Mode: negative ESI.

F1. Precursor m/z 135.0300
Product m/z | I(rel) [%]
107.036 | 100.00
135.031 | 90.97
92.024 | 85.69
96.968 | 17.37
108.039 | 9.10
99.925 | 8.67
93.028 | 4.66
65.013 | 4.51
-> Ion C5H3N4O-, likely [M-H]- of C5H4N4O; structure open. Likely class: Imidazopyrimidines. A better scan would help confirm this.
Peak assignments: 135.031 precursor; 107.036 C4H3N4-; 92.024 C4H2N3-; 65.013 C3HN2-
Ranked candidates for C5H4N4O [M-H]-: Hypoxanthine, Oc1ncnc2nc[nH]c12 (23%); Allopurinol, Oc1ncnc2n[nH]cc12 (14%); 2-Hydroxypurine, O=c1ncc2[nH]cnc2[nH]1 (4%); not listed (59%)

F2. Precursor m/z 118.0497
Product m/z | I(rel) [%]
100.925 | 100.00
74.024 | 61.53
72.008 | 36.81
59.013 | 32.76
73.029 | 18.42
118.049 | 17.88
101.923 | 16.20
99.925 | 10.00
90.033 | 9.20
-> Ion C4H8NO3-, likely [M-H]- of C4H9NO3; structure open.
Peak assignments: 118.049 precursor; 74.024 C2H4NO2-; 73.029 C3H5O2-; 72.008 C2H2NO2-; 59.013 C2H3O2-
Ranked candidates for C4H9NO3 [M-H]-: threonine, CC(O)C(N)C(=O)O (44%); 2,3-dihydroxybutanamide, CC(O)C(O)C(N)=O (8%); .gamma.-Amino-.beta.-hydroxybutyric acid, NCC(O)CC(=O)O (5%); not listed (43%)

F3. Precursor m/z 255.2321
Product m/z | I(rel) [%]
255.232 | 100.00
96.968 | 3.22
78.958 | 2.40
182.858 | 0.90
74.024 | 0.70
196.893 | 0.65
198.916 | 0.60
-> Ion formula probably C16H31O2-.

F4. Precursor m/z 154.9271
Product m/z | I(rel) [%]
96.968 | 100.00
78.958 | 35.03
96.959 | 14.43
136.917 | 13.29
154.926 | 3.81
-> Likely inorganic or metal-containing ion.

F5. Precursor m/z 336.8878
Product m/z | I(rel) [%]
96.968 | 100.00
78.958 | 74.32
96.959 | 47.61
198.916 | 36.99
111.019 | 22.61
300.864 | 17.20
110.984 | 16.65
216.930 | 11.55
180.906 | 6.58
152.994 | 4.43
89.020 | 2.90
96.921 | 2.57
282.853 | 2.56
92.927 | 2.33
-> Likely inorganic or metal-containing ion.

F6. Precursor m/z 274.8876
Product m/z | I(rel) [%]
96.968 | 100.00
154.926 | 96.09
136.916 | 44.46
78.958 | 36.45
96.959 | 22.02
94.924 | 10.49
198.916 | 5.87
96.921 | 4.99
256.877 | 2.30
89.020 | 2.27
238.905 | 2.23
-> Likely inorganic or metal-containing ion.

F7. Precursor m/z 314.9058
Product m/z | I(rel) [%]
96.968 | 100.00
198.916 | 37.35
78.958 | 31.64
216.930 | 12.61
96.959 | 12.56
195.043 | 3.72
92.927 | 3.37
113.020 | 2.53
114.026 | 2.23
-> Likely inorganic or metal-containing ion.

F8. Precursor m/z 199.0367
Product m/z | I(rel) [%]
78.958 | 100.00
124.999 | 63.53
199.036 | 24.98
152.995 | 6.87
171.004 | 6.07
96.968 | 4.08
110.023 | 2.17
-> Ion formula probably C5H12O6P-. A better scan would help confirm this.
Peak assignments: 199.036 precursor; 171.004 C3H8O6P-; 152.995 C3H6O5P-; 124.999 C2H6O4P-; 96.968 H2O4P-; 78.958 O3P-

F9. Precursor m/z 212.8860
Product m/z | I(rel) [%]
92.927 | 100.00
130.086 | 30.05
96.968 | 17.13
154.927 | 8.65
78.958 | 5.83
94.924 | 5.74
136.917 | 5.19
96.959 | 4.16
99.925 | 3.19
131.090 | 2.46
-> Likely inorganic or metal-containing ion.

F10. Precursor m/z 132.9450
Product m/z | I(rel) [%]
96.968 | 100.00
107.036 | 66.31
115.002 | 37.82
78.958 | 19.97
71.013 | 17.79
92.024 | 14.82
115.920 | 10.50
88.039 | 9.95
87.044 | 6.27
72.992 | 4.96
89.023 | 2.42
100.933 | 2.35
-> Likely inorganic or metal-containing ion. A better scan would help confirm this.

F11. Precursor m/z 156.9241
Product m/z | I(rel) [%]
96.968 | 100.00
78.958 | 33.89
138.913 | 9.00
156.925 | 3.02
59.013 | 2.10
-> Likely inorganic or metal-containing ion.

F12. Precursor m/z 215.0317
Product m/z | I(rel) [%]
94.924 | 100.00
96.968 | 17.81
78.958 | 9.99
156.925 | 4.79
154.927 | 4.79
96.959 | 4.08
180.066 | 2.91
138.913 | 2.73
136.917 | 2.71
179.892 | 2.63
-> Likely inorganic or metal-containing ion.

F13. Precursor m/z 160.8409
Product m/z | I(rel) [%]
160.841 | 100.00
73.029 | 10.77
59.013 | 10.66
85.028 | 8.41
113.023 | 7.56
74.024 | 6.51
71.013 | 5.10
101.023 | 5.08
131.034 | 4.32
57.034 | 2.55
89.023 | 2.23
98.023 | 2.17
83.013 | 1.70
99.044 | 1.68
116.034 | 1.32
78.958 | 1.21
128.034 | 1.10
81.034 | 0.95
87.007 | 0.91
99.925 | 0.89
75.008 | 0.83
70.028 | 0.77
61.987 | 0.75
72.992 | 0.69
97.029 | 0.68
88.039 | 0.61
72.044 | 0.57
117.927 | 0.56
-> No annotation.

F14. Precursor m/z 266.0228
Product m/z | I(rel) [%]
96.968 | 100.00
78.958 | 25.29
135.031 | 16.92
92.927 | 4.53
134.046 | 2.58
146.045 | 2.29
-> Formula candidates: C12H9ClNO4- (81% of fragment height).

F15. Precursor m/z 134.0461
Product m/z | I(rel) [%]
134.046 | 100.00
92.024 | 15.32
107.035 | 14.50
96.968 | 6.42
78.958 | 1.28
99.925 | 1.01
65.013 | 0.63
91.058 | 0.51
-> Ion formula probably C4H8NO4-. This ion alone may not settle the call.

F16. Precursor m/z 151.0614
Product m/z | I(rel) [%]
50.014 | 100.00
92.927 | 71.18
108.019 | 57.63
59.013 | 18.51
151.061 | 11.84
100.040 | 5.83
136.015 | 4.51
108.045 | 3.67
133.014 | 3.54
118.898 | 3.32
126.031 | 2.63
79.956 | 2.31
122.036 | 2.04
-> Fragments with one fitting formula: 100.040 C4H6NO2-, 59.013 C2H3O2-.

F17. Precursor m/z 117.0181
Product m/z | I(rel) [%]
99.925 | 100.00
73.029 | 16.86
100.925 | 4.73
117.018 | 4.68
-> Composition C4H5O4-; not identified further.

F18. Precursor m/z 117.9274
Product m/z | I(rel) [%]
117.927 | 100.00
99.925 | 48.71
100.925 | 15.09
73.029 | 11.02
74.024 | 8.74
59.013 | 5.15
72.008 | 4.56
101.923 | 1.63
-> Likely inorganic or metal-containing ion.

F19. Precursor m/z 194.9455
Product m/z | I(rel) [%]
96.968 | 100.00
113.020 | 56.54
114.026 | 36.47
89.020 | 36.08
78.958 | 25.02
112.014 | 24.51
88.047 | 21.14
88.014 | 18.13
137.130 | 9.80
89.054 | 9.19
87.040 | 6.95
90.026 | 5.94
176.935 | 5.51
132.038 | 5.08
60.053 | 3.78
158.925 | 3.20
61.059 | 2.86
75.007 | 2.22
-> Likely inorganic or metal-containing ion. A better scan would help confirm this.

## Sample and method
Organism listed for the study: Rattus norvegicus
Instrument: Thermo Q Exactive HF-X Orbitrap
Sample metadata: method: negative ion mode, reversed phase HSS T3; chromatography: Reversed phase; ACQUITY UPLC HSS T3 (100 x 2.1mm,1.8um); material: Rat H9C2 cell line
Dataset: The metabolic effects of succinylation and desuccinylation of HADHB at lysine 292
